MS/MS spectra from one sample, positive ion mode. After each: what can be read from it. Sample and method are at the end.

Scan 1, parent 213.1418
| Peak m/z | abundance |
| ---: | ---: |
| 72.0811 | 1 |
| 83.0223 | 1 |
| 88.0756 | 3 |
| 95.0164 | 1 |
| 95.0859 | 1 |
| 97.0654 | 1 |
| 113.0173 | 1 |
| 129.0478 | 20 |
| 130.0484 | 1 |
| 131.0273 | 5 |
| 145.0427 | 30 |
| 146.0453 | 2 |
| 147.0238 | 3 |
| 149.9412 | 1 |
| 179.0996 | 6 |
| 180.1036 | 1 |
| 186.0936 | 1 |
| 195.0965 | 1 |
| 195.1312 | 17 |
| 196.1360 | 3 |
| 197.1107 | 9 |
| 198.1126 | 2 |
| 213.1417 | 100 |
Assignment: Mass differences fit H2O to 195.1312. No confident formula. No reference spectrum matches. Elutes at 2.8 min.

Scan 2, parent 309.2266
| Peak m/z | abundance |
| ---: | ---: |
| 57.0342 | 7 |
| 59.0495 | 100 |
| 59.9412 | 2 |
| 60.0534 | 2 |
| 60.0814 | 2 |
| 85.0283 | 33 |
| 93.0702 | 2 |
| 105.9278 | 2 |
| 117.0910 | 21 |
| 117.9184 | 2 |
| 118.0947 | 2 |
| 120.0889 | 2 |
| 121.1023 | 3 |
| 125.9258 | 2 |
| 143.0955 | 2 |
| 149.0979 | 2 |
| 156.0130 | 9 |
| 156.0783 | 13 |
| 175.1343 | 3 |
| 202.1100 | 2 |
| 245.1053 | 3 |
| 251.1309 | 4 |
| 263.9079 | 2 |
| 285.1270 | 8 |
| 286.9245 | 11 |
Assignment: Ion C15H33O6+, likely [M+H]+ of C15H32O6; structure open. Class: Organooxygen compounds. A better scan would help confirm this. Elutes at 2.9 min.
Ranked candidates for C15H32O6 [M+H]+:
PPG (5), CC(O)COC(C)COC(C)COC(C)COC(C)CO 26%
CC(O)COCC(C)OC(C)COCC(C)OC(C)CO 7%
CC(O)COC(C)COCC(C)OCC(C)OCC(C)O 3%
OCCCOCCCOCCCOCCCOCCCO 3%
something else 61%
Fragment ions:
117.0910: C6H13O2+
85.0283: C4H5O2+
59.0495: C3H7O+
57.0342: C3H5O+

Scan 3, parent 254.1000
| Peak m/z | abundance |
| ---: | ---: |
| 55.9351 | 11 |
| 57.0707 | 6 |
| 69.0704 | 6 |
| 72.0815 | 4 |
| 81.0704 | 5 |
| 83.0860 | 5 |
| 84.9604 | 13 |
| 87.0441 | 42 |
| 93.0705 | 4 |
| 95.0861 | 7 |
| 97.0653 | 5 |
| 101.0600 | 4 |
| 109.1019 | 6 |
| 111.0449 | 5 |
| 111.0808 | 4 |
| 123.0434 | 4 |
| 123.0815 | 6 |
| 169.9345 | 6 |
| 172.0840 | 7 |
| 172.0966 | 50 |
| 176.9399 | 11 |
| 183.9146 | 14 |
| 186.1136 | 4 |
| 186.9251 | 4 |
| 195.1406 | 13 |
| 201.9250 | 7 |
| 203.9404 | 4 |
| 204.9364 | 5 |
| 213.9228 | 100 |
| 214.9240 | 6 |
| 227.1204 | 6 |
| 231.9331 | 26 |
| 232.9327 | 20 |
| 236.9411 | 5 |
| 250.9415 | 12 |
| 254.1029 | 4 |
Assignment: Best ion formula, uncertain: C10H17NNaO5+. Much of the strong signal is not assigned to this ion. Elutes at 2.9 min.

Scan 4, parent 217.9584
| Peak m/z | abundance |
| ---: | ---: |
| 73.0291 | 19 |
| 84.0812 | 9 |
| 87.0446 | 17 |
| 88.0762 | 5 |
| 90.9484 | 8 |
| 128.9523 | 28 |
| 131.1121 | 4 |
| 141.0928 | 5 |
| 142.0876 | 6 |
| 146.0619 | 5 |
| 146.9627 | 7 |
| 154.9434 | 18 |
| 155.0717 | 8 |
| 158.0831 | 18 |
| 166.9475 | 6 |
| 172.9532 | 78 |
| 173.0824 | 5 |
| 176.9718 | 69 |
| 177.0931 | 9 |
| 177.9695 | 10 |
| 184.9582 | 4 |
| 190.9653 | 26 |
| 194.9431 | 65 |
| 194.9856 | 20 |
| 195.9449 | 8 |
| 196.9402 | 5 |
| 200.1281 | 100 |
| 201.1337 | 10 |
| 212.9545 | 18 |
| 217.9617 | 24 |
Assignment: Reads as inorganic or metal-containing ion. Elutes at 2.9 min.

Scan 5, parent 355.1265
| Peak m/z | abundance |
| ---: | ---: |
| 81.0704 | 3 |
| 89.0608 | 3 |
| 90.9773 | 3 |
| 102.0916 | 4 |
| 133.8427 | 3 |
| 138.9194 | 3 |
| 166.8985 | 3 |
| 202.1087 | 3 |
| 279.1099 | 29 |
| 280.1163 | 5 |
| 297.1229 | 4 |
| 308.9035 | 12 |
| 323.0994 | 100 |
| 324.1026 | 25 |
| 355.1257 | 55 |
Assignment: Ion C17H20N2NaO5+, likely [M+Na]+ of C17H20N2O5; structure open. Elutes at 2.9 min.
Fragment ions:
355.1257: C17H20N2NaO5+ (precursor)
323.0994: C16H16N2NaO4+ (CH4O lost)
279.1099: C15H16N2NaO2+ (C2H4O3 lost)

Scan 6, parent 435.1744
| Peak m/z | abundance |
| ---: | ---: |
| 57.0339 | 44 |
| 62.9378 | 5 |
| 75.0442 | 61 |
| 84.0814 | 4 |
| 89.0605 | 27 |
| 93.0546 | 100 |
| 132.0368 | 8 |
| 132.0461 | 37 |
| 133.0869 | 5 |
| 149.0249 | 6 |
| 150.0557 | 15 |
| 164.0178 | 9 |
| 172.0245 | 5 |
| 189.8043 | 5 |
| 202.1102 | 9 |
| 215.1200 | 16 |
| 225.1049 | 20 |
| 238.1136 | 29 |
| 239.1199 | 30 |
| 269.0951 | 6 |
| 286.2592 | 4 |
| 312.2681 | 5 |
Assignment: Best ion formula, uncertain: C21H27N2O8+. Elutes at 2.9 min.
Ranked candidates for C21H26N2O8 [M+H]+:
O=C(Nc1ccc(Cc2ccc(NC(=O)OCC(O)CO)cc2)cc1)OCC(O)CO (in silico) 18%
something else 82%
Fragment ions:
269.0951: C20H13O+
172.0245: C6H6NO5+
164.0178: C4H6NO6+
150.0557: C8H8NO2+
133.0869: C6H13O3+
93.0546: C3H9O3+
89.0605: C4H9O2+
84.0814: C5H10N+
75.0442: C3H7O2+
57.0339: C3H5O+

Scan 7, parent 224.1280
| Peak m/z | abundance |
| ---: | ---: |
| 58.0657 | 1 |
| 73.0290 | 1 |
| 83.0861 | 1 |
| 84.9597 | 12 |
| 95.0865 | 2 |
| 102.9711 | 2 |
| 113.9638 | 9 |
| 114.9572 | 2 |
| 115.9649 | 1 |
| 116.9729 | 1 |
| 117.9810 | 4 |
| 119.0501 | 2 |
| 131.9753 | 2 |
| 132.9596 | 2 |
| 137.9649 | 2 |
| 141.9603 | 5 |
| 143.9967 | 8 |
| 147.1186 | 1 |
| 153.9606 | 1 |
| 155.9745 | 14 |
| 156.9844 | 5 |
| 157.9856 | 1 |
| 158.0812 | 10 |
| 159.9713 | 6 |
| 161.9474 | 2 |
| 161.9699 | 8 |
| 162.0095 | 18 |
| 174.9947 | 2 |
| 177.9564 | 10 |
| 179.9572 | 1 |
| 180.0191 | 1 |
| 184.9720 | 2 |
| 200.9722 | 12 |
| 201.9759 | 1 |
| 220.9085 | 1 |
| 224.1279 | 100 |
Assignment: Fragments with one fitting formula: 95.0865 C7H11+, 83.0861 C6H11+, 73.0290 C3H5O2+, 58.0657 C3H8N+. No confident formula. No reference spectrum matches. Elutes at 2.9 min.

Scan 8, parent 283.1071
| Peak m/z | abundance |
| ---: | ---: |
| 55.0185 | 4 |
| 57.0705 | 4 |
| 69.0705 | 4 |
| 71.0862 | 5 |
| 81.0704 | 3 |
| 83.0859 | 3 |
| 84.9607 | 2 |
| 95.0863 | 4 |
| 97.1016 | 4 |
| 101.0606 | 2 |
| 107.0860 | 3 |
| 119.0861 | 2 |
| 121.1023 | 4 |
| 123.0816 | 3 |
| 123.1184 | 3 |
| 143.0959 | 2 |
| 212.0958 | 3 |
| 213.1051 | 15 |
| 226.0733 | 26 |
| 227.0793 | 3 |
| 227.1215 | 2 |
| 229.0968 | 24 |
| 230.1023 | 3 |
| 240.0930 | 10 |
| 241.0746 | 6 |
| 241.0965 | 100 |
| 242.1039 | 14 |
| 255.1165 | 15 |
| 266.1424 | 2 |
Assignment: Best ion formula, uncertain: C16H15N2O3+. Another ion of the same compound would help confirm this. Elutes at 2.9 min.
Fragment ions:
242.1039: C14H14N2O2+•
241.0965: C14H13N2O2+ (C2H2O lost)
229.0968: C13H13N2O2+ (C3H2O lost)
226.0733: C13H10N2O2+•
69.0705: C5H9+

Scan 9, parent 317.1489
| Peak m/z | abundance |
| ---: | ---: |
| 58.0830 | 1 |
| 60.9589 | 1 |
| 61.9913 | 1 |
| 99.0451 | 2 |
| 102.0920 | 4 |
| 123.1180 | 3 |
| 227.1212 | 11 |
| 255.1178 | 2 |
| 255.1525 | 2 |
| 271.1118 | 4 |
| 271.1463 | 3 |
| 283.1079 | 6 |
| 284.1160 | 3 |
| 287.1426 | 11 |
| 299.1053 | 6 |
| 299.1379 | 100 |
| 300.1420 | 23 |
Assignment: Best ion formula, uncertain: C17H21N2O4+. Elutes at 2.9 min.
Fragment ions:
299.1379: C17H19N2O3+ (H2O lost)
283.1079: C16H15N2O3+ (CH6O lost)
102.0920: C5H12NO+

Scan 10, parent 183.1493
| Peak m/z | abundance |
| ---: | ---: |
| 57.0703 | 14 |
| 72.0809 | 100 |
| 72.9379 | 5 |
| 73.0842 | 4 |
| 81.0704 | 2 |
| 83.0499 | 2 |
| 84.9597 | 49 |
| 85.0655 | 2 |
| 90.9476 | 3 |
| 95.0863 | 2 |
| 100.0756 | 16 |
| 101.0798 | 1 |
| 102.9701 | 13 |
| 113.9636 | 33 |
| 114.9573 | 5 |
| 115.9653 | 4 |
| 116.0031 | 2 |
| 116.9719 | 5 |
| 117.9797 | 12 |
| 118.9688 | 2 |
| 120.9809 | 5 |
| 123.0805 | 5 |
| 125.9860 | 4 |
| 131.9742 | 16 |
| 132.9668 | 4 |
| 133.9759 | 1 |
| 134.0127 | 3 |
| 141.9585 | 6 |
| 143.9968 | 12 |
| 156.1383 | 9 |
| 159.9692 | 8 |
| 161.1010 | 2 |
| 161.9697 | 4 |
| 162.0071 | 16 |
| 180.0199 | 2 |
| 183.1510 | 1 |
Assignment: Ion C10H19N2O+, likely [M+H]+ of C10H18N2O; structure open. Much of the strong signal is not assigned to this ion. Elutes at 2.9 min.

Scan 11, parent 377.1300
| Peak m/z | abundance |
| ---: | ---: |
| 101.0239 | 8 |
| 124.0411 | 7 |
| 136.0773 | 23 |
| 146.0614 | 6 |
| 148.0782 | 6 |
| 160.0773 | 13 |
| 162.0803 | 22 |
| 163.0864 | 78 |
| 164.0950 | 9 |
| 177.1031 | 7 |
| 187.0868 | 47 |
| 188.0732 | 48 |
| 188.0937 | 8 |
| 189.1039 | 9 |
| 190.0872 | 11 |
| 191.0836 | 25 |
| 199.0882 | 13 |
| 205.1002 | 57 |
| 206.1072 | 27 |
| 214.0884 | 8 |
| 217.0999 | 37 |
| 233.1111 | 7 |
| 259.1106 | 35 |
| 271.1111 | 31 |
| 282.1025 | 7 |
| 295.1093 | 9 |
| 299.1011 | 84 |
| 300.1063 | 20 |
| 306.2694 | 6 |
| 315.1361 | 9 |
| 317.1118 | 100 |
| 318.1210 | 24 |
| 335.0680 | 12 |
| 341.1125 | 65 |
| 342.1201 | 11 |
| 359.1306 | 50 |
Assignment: Probably not a sample metabolite as such: calcium adduct ion, CaC18H27NO3S+. Elutes at 3.0 min.

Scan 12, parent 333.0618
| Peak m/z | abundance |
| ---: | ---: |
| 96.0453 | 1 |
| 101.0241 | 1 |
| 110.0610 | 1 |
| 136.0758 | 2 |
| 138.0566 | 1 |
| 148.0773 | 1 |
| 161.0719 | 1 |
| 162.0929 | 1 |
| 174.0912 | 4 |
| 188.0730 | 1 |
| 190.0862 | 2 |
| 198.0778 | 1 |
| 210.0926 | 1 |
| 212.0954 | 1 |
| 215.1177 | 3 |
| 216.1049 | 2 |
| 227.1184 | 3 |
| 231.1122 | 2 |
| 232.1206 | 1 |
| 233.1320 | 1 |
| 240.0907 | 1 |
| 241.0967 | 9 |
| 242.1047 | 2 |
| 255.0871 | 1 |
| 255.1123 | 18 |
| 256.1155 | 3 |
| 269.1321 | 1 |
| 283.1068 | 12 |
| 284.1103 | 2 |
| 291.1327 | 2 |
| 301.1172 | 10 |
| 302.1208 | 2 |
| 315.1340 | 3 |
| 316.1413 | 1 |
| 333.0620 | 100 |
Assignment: Composition C12H14N4NaO4S+; not identified further. Another ion of the same compound would help confirm this. Elutes at 3.0 min.

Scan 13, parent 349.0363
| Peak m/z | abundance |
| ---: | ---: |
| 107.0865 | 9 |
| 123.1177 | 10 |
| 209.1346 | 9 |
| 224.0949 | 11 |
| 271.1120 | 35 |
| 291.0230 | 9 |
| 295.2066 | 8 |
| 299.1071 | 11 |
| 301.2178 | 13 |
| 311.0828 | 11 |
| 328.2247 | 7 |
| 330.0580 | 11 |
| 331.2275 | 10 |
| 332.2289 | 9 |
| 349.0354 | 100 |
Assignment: Best ion formula, uncertain: C12H14KN4O4S+. A better scan would help confirm this. Much of the strong signal is not assigned to this ion. Elutes at 3.0 min.

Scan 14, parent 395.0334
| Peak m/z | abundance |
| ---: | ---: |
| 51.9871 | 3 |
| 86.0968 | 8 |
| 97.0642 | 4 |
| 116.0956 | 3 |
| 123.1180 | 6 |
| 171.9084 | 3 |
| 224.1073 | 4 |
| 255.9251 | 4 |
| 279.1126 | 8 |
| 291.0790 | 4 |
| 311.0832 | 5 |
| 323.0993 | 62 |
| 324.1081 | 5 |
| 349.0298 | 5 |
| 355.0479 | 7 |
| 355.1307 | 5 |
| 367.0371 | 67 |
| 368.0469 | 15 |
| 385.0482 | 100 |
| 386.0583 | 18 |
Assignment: Mass differences fit CO to 367.0371. Fragments with one fitting formula: 86.0968 C5H12N+. No confident formula. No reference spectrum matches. Elutes at 3.0 min.

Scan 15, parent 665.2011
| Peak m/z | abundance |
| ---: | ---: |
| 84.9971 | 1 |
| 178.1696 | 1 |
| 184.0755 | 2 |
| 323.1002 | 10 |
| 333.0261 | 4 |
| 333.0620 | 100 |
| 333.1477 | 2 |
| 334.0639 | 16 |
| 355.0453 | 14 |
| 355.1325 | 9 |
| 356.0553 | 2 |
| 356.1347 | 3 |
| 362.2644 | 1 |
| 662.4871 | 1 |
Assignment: Tentative formulas, best first: C24H38N2NaO18+ (94% of fragment height). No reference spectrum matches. Elutes at 3.0 min.

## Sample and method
Sample origin: Homo sapiens
Mass spectrometer: Q Exactive
Preparation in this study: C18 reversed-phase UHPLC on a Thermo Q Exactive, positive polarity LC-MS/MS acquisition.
Method: C18 RP-UHPLC, positive mode, Q Exactive
Material: blood plasma
Study: ONR HumanStudy
MassIVE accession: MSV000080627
